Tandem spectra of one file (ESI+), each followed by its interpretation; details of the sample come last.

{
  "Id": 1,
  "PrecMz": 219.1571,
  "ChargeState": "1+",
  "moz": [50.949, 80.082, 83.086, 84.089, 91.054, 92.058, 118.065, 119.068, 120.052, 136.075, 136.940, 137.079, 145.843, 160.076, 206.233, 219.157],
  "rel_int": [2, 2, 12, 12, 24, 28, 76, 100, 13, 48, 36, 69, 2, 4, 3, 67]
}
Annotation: Composition C14H20NO+; not identified further. What was isolated is the M+1 isotope of that ion. Retention time: 41 s.

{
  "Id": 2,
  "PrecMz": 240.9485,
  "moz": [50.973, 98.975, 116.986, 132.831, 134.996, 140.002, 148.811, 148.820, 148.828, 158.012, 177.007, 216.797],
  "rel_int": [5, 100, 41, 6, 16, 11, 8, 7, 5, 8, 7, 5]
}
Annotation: Reads as calcium adduct ion (CaC7H5O5S+). Confidence 0.52. Retention time: 56 s.

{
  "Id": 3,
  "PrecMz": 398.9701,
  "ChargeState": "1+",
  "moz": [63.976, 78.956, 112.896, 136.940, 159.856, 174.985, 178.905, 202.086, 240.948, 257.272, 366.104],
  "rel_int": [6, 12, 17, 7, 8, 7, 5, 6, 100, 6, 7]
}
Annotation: Likely inorganic or metal-containing ion. Confidence 0.65. Retention time: 57 s.

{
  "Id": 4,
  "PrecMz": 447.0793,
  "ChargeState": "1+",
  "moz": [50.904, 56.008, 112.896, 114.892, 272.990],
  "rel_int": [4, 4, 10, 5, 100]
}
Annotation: No annotation. Retention time: 89 s.

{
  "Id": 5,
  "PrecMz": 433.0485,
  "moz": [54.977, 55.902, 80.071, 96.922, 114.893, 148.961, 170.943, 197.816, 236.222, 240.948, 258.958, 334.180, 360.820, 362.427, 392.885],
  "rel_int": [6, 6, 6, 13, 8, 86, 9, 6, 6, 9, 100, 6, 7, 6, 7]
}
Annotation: Likely inorganic or metal-containing ion. Confidence 0.65. Retention time: 92 s.

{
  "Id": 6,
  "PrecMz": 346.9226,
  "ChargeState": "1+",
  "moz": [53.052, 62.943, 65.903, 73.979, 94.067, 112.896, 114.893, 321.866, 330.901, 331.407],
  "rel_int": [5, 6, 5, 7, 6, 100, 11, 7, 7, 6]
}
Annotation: Likely inorganic or metal-containing ion. Confidence 0.65. Retention time: 95 s.

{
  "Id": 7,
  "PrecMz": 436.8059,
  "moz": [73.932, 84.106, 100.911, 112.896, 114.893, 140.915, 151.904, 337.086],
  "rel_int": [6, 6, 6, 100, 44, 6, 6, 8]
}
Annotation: Likely inorganic or metal-containing ion. Confidence 0.65. Retention time: 119 s.

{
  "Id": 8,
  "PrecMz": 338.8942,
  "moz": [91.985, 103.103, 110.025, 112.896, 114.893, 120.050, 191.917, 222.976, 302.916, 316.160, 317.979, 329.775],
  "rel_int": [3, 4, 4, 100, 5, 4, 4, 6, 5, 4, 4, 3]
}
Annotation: Likely inorganic or metal-containing ion. Confidence 0.65. Retention time: 122 s.

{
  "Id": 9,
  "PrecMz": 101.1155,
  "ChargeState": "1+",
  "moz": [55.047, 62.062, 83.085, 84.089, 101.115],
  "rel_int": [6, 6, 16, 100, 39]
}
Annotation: Composition C6H14N+; not identified further. What was isolated is the M+1 isotope of that ion. Retention time: 125 s.

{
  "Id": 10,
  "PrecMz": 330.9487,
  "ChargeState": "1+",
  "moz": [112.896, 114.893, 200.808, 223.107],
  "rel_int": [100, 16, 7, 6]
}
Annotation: Likely inorganic or metal-containing ion. Confidence 0.65. Retention time: 235 s.

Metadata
Mass spectrometer: Thermo Fusion
Run details: method: positive ion mode; material: metabolite standards; run type: standard
Title: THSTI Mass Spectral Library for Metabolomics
Tags: metabolomics, standards
